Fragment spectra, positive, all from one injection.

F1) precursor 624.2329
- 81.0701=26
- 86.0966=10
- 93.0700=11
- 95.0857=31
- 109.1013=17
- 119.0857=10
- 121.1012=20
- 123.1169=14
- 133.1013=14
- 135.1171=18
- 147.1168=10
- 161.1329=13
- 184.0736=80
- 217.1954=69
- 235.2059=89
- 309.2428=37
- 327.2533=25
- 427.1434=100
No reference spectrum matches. Candidate ion formulas, none certain: C26H44NO12P2+, score 0.56. Under C26H44NO12P2+: assigned ions: 427.1434 C20H29O6P2+, 327.2533 C19H35O4+, 309.2428 C19H33O3+, 235.2059 C16H27O+, 217.1954 C16H25+, 184.0736 C5H15NO4P+, 161.1329 C12H17+, 147.1168 C11H15+, 135.1171 C10H15+, 133.1013 C10H13+, 123.1169 C9H15+, 121.1012 C9H13+, 119.0857 C9H11+, 109.1013 C8H13+, 95.0857 C7H11+, 93.0700 C7H9+, 86.0966 C5H12N+, 81.0701 C6H9+. Retention time: 10.1 min.

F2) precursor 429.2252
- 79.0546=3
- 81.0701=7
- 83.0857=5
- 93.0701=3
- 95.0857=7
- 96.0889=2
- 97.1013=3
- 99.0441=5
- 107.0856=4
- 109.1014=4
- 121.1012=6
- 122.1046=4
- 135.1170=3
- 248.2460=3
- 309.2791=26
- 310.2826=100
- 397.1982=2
Tentative composition C23H34NaO6+. This ion alone may not settle the call. Some main peaks are unassigned, so the spectrum may be mixed. Retention time: 10.1 min.

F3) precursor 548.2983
- 79.0545=21 "C6H7+"
- 81.0701=20 "C6H9+"
- 91.0543=25 "C7H7+"
- 93.0700=24 "C7H9+"
- 95.0856=19 "C7H11+"
- 105.0700=16 "C8H9+"
- 107.0857=15 "C8H11+"
- 117.0700=16 "C9H9+"
- 119.0857=20 "C9H11+"
- 121.1013=11 "C9H13+"
- 129.0548=13 "C6H9O3+"
- 131.0857=20 "C10H11+"
- 133.1013=12 "C10H13+"
- 145.1013=13 "C11H13+"
- 159.1170=10 "C12H15+"
- 201.1640=11 "C15H21+"
- 267.2111=8 "C20H27+"
- 359.2585=100 "C23H35O3+"
A weak lead: LPG 20:5, C26H43O9P, [M+NH4]+. (p = 0.57). Retention time: 10.2 min.

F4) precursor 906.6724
- 81.0701=2
- 86.0966=3
- 87.0444=6 "C4H7O2+"
- 97.0651=7 "C6H9O+"
- 99.0804=7 "C6H11O+"
- 101.0964=6 "C6H13O+"
- 105.0698=2
- 115.0755=22 "C6H11O2+"
- 117.0911=100 "C6H13O2+"
- 157.1220=2
- 175.1331=34 "C9H19O3+"
- 184.0737=17 "C9H12O4+•"
- 233.1748=15 "C12H25O4+"
- 291.2167=3
[M+NH4]+ of C45H92O16, probably CC(O)COC(C)COC(C)COC(C)COC(C)COC(C)COC(C)COC(C)COC(C)COC(C)COC(C)COC(C)COC(C)COC(C)COC(C)CO. (p = 0.76). Retention time: 10.4 min.
Structure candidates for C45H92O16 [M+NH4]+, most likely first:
0.76 CC(O)COC(C)COC(C)COC(C)COC(C)COC(C)COC(C)COC(C)COC(C)COC(C)COC(C)COC(C)COC(C)COC(C)COC(C)CO
0.24 none of these

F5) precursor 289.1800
- 135.0806=3 "C9H11O+"
- 145.1015=4 "C11H13+"
- 156.0937=4 "C12H12+•"
- 159.0808=3 "C11H11O+"
- 161.1328=12 "C12H17+"
- 163.1124=3 "C11H15O+"
- 173.0960=3 "C12H13O+"
- 187.1487=3 "C14H19+"
- 191.0623=16
- 191.1429=5 "C13H19O+"
- 201.1634=3 "C15H21+"
- 219.1016=10 "C13H15O3+"
- 229.1589=15 "C16H21O+"
- 233.0733=13
- 233.1167=3 "C14H17O3+"
- 247.1693=12 "C16H23O2+"
- 271.1698=4 "C18H23O2+"
- 289.1803=100 "C18H25O3+ (precursor)"
Composition C18H25O3+; not identified further. (p = 0.99). Retention time: 10.5 min.

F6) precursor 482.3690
- 79.0544=5 "C6H7+"
- 81.0701=7 "C6H9+"
- 89.0599=7 "C4H9O2+"
- 93.0700=7 "C7H9+"
- 95.0856=12 "C7H11+"
- 107.0855=3
- 121.0648=4
- 123.0806=8 "C8H11O+"
- 133.0860=4 "C6H13O3+"
- 133.1017=5 "C10H13+"
- 135.0806=3
- 149.0961=3
- 227.2008=100 "C14H27O2+"
- 239.1484=4 "C10H23O6+"
- 259.0326=4
- 292.9942=15
- 295.0099=20
- 341.3053=3
[M+NH4]+ of C24H48O8; a weak lead is CCCCCCCCCCCC(=O)OCCOCCOCCOCCOCCOCCO or something close to it. Class: Fatty Acyls. (p = 0.51). Retention time: 10.5 min.
Structure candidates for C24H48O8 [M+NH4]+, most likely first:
0.37 CCCCCCCCCCCC(=O)OCCOCCOCCOCCOCCOCCO
0.63 none of these

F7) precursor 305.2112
- 79.0545=10 "C6H7+"
- 81.0701=7 "C6H9+"
- 85.1014=31 "C6H13+"
- 89.0598=100
- 93.0700=11 "C7H9+"
- 95.0857=8 "C7H11+"
- 97.0649=7 "C6H9O+"
- 107.0494=5 "C7H7O+"
- 107.0704=17 "C4H11O3+"
- 107.0856=8 "C8H11+"
- 109.0648=5 "C7H9O+"
- 121.1013=6 "C9H13+"
- 123.0806=10 "C8H11O+"
- 131.0857=5 "C10H11+"
- 133.0860=15
- 149.0964=13 "C10H13O+"
- 151.0768=5
- 151.0966=25
Likely formula C19H28O3 ([M+H]+, ion C19H29O3+). (p = 0.75). Retention time: 10.5 min.

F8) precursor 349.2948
- 81.0701=6 "C6H9+"
- 85.1013=18 "C6H13+"
- 89.0599=100
- 107.0703=5 "C4H11O3+"
- 107.0855=5 "C8H11+"
- 119.0855=5 "C9H11+"
- 121.1011=5 "C9H13+"
- 123.0803=5 "C8H11O+"
- 131.0856=5 "C10H11+"
- 133.0861=37
- 133.1007=7 "C10H13+"
- 135.0805=6 "C9H11O+"
- 149.0963=5 "C10H13O+"
- 151.0971=6 "C6H15O4+"
- 177.1127=6
- 195.1227=26 "C8H19O5+"
- 247.1689=18
- 317.2099=6
[M+H]+ of C19H40O5; a weak lead is 2-[2-[2-(2-undecoxyethoxy)ethoxy]ethoxy]ethanol, CCCCCCCCCCCOCCOCCOCCOCCO or something close to it. Class: Organooxygen compounds. (p = 0.52). Retention time: 10.5 min.
Structure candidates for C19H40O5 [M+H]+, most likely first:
0.52 2-[2-[2-(2-undecoxyethoxy)ethoxy]ethoxy]ethanol, CCCCCCCCCCCOCCOCCOCCOCCO
0.05 2-[2-[2-[2-(3-methyldecoxy)ethoxy]ethoxy]ethoxy]ethanol, CCCCCCCC(C)CCOCCOCCOCCOCCO
0.43 none of these

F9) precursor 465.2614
- 81.0702=15 "C6H9+"
- 83.0857=11 "C6H11+"
- 93.0700=7 "C7H9+"
- 95.0857=14 "C7H11+"
- 97.1013=7 "C7H13+"
- 98.9843=15 "H4O4P+"
- 107.0858=5 "C8H11+"
- 109.1015=5 "C8H13+"
- 121.1013=12 "C9H13+"
- 123.1169=5 "C9H15+"
- 135.1170=9 "C10H15+"
- 136.9999=4 "C3H6O4P+"
- 149.1328=4
- 155.0106=41 "C3H8O5P+"
- 219.2104=3
- 237.2220=8 "C16H29O+"
- 311.2584=100 "C19H35O3+"
- 447.2508=15 "C22H40O7P+"
Tentative composition C22H42O8P+. (p = 0.81). Retention time: 10.6 min.

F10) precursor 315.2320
- 81.0701=24 "C6H9+"
- 91.0544=21 "C7H7+"
- 93.0699=19 "C7H9+"
- 95.0857=18 "C7H11+"
- 117.0700=45 "C9H9+"
- 119.0855=19 "C9H11+"
- 121.1013=27 "C9H13+"
- 131.0856=38 "C10H11+"
- 133.1013=18 "C10H13+"
- 139.1119=19 "C9H15O+"
- 145.1010=27 "C11H13+"
- 159.1169=23 "C12H15+"
- 173.1328=22 "C13H17+"
- 203.1278=35
- 241.1954=18 "C18H25+"
- 265.1953=24 "C20H25+"
- 283.2058=27 "C20H27O+"
- 315.2312=100 "C21H31O2+ (precursor)"
A weak lead: FA 20:5;O methyl ester, C21H32O3, [M+H-H2O]+. (p = 0.83). Retention time: 10.6 min.

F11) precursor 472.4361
- 81.0701=3
- 87.0443=32 "C4H7O2+"
- 93.0701=2
- 95.0855=5 "C7H11+"
- 97.1010=3
- 107.0855=4
- 109.1012=3
- 121.1010=4
- 123.0806=3
- 139.1114=3
- 149.0964=2
- 175.1120=2
- 185.1178=3
- 203.1275=9 "C10H19O4+"
- 300.2617=4
- 311.2947=100 "C20H39O2+"
[M+NH4]+ of C28H54O4; a weak lead is 10-octadecanoyloxydecanoic acid, CCCCCCCCCCCCCCCCCC(=O)OCCCCCCCCCC(=O)O or something close to it. (p = 0.50). Retention time: 10.6 min.

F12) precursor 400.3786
- 81.0697=3
- 95.0854=3
- 109.1008=2
- 123.0799=2
- 175.0157=12
- 229.0626=9
- 311.2947=100 "C20H39O2+"
- 319.2265=2
- 355.2035=29
- 400.3794=33 "C24H50NO3+ (precursor)"
Tentative composition C24H50NO3+. (p = 0.52). Retention time: 10.6 min.

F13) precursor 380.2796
- 79.0546=8 "C6H7+"
- 85.1014=25 "C6H13+"
- 89.0599=83
- 91.0543=8 "C7H7+"
- 93.0700=9 "C7H9+"
- 95.0856=19 "C7H11+"
- 105.0698=9 "C8H9+"
- 107.0703=8 "C4H11O3+"
- 109.1013=54 "C8H13+"
- 117.0699=10 "C9H9+"
- 119.0858=8 "C9H11+"
- 133.0860=44
- 137.0962=21 "C9H13O+"
- 151.0966=9 "C6H15O4+"
- 161.0963=20 "C11H13O+"
- 189.0914=13 "C12H13O2+"
- 195.1229=100
- 331.2272=68 "C21H31O3+"
Likely formula C22H34O4 ([M+NH4]+, ion C22H38NO4+). (p = 0.87). Retention time: 10.8 min.

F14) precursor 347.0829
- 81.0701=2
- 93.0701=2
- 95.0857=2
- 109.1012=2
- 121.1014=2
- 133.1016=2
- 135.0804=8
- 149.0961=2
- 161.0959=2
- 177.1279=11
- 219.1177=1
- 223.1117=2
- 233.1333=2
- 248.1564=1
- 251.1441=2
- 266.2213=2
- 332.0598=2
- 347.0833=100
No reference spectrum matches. Formula: undetermined. By mass alone: 135.0804 C9H11O+, 133.1016 C10H13+, 121.1014 C9H13+, 109.1012 C8H13+, 95.0857 C7H11+, 93.0701 C7H9+, 81.0701 C6H9+. Retention time: 10.8 min.

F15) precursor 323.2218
- 79.0545=9 "C6H7+"
- 81.0702=6 "C6H9+"
- 83.0857=5 "C6H11+"
- 93.0699=8 "C7H9+"
- 97.1013=18 "C7H13+"
- 107.0856=23 "C8H11+"
- 109.1012=14 "C8H13+"
- 125.0962=31 "C8H13O+"
- 135.0804=15 "C9H11O+"
- 153.0911=10 "C9H13O2+"
- 165.0912=72 "C10H13O2+"
- 171.1012=8 "C9H15O3+"
- 177.1271=6 "C12H17O+"
- 203.1277=32 "C10H19O4+"
- 235.1694=100 "C15H23O2+"
- 263.2007=8 "C17H27O2+"
- 291.1956=70 "C18H27O3+"
- 323.2232=13 "C19H31O4+ (precursor)"
Likely formula C19H30O4 ([M+H]+, ion C19H31O4+). (p = 0.88). Retention time: 10.8 min.

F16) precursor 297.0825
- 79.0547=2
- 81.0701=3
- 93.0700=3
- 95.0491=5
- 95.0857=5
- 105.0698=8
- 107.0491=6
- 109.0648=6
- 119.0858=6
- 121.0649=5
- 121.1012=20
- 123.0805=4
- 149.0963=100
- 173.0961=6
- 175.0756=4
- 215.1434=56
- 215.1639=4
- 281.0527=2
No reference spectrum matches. Formula: undetermined. By mass alone: 105.0698 C8H9+. Retention time: 10.8 min.

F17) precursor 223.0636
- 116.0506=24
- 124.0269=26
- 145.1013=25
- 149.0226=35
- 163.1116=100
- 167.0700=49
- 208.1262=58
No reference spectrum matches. Formula: undetermined. Retention time: 10.8 min.

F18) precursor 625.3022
- 79.1089=3
- 94.9495=3
- 197.9186=3
- 207.1730=3 "C12H21N3+•"
- 350.0180=4
- 421.2369=6 "C27H33O4+"
- 465.2297=12 "C29H29N4O2+"
- 479.2443=5 "C30H31N4O2+"
- 493.2603=4 "C31H33N4O2+"
- 508.2836=5
- 525.1594=3
- 537.2505=4 "C32H33N4O4+"
- 551.2658=5 "C33H35N4O4+"
- 552.2727=17 "C33H36N4O4+•"
- 565.2864=4
- 579.2930=5
- 581.3147=24
- 625.3023=100 "C36H41N4O6+ (precursor)"
Likely formula C36H40N4O6 ([M+H]+, ion C36H41N4O6+). Class: Tetrapyrroles and derivatives. (p = 0.96). Retention time: 10.9 min.
Structure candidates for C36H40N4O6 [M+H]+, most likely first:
0.22 C=Cc1c(C)c2cc3nc(c(CC(=O)OC)c4nc(cc5[nH]c(cc1[nH]2)c(C)c5CC)C(C)=C4C(=O)O)C(CCC(=O)OC)C3C
0.78 none of these

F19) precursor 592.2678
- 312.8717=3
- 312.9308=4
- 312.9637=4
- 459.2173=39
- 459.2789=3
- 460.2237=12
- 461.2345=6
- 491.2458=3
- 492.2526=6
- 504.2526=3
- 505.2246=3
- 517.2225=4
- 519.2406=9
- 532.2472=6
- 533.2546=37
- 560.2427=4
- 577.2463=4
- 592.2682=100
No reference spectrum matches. Formula: undetermined. Losses from the precursor: CH4O to 560.2427, C2H4O2 to 532.2472. Retention time: 11.2 min.

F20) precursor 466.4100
- 83.0857=5 "C6H11+"
- 85.1014=11 "C6H13+"
- 89.0598=100
- 97.1013=6 "C7H13+"
- 133.0860=67
- 151.0965=6 "C6H15O4+"
- 177.1117=11
- 239.1494=18 "C10H23O6+"
- 299.2954=5
- 312.9667=5
- 312.9992=6
- 449.3821=31
[M+NH4]+ of C25H52O6; a weak lead is CCCCCCCCCCCCCCCOCCOCCOCCOCCOCCO or something close to it. Class: Organooxygen compounds. (p = 0.53). Retention time: 11.5 min.
Structure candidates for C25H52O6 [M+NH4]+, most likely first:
0.53 CCCCCCCCCCCCCCCOCCOCCOCCOCCOCCO
0.47 none of these

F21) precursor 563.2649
- 312.9768=4
- 313.0144=3
- 406.2149=2
- 420.2308=5
- 421.2392=11 "C28H29N4+"
- 461.1958=3
- 476.2186=8
- 477.2699=3
- 479.2440=2
- 488.2219=5 "C33H30NO3+"
- 503.2443=57 "C32H31N4O2+"
- 504.2523=8
- 535.2703=100 "C33H35N4O3+"
- 563.2653=84 "C34H35N4O4+ (precursor)"
Tentative composition C34H35N4O4+. Class: Tetrapyrroles and derivatives. (p = 0.82). Retention time: 11.9 min.
Structure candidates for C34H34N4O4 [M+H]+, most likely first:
0.20 C=CC1=C(C)c2cc3[nH]c(cc4nc(cc5[nH]c(cc1n2)c(C)c5CCC(=O)O)C(CCOC=O)=C4C)c(C)c3C=C
0.80 none of these

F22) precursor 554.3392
- 91.8934=3
- 284.2593=2
- 327.0784=49 "C18H16O4P+"
- 397.1573=39 "C23H26O4P+"
- 467.2345=40 "C28H36O4P+"
- 537.3130=100 "C33H46O4P+"
Tentative composition C33H49NO4P+. (p = 0.73). Retention time: 12.3 min.
Structure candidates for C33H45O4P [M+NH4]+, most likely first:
0.46 tris[4-(2-methylbutan-2-yl)phenyl] phosphate, CCC(C)(C)c1ccc(OP(=O)(Oc2ccc(C(C)(C)CC)cc2)Oc2ccc(C(C)(C)CC)cc2)cc1
0.05 tris(4-pentylphenyl) phosphate, CCCCCc1ccc(OP(=O)(Oc2ccc(CCCCC)cc2)Oc2ccc(CCCCC)cc2)cc1
0.49 none of these

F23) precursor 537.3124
- 91.8906=5
- 291.0513=4
- 312.9457=4
- 313.0019=7
- 313.0392=7
- 327.0783=100 "C18H16O4P+"
- 397.1562=57 "C23H26O4P+"
- 435.1270=3
- 467.2348=59 "C28H36O4P+"
- 537.3127=94 "C33H46O4P+ (precursor)"
Tentative composition C33H46O4P+. Class: Organic phosphoric acids and derivatives. (p = 0.81). Retention time: 12.3 min.
Structure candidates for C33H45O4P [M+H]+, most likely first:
0.36 tris[4-(2-methylbutan-2-yl)phenyl] phosphate, CCC(C)(C)c1ccc(OP(=O)(Oc2ccc(C(C)(C)CC)cc2)Oc2ccc(C(C)(C)CC)cc2)cc1
0.10 tris[2-(2-methylbutan-2-yl)phenyl] phosphate, CCC(C)(C)c1ccccc1OP(=O)(Oc1ccccc1C(C)(C)CC)Oc1ccccc1C(C)(C)CC
0.04 tris(2-pentylphenyl) phosphate, CCCCCc1ccccc1OP(=O)(Oc1ccccc1CCCCC)Oc1ccccc1CCCCC
0.04 tris(4-pentylphenyl) phosphate, CCCCCc1ccc(OP(=O)(Oc2ccc(CCCCC)cc2)Oc2ccc(CCCCC)cc2)cc1
0.46 none of these

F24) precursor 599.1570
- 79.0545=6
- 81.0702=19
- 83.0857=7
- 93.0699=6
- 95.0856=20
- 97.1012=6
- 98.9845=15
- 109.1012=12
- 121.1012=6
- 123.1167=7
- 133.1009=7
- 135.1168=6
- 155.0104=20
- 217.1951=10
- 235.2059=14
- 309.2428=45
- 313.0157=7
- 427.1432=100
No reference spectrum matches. Formula: undetermined. By mass alone: 135.1168 C10H15+, 133.1009 C10H13+, 123.1167 C9H15+, 121.1012 C9H13+, 109.1012 C8H13+, 97.1012 C7H13+, 95.0856 C7H11+, 93.0699 C7H9+, 83.0857 C6H11+, 81.0702 C6H9+, 79.0545 C6H7+. Retention time: 13.0 min.

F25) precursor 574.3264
- 81.0701=10 "C6H9+"
- 83.0856=10 "C6H11+"
- 85.1012=8 "C6H13+"
- 91.8926=2
- 95.0858=14 "C7H11+"
- 97.1014=5 "C7H13+"
- 109.1011=8 "C8H13+"
- 123.1169=5 "C9H15+"
- 135.0475=3
- 137.1327=4 "C10H17+"
- 191.0011=3
- 239.2366=20 "C16H31O+"
- 257.2487=7 "C16H33O2+"
- 313.2740=100 "C19H37O3+"
- 314.2785=9
- 331.2859=11
- 385.2749=3
- 539.2874=3
A weak lead: SQMG 16:0, C25H48O11S, [M+NH4]+. (p = 0.59). Retention time: 13.0 min.

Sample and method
Source given for the study: Ocean Environmental Samples
Instrument: Q Exactive
Method: Q Exactive
Data set: 220420 EcoHABMBARI0421 EnvMetabOrbi
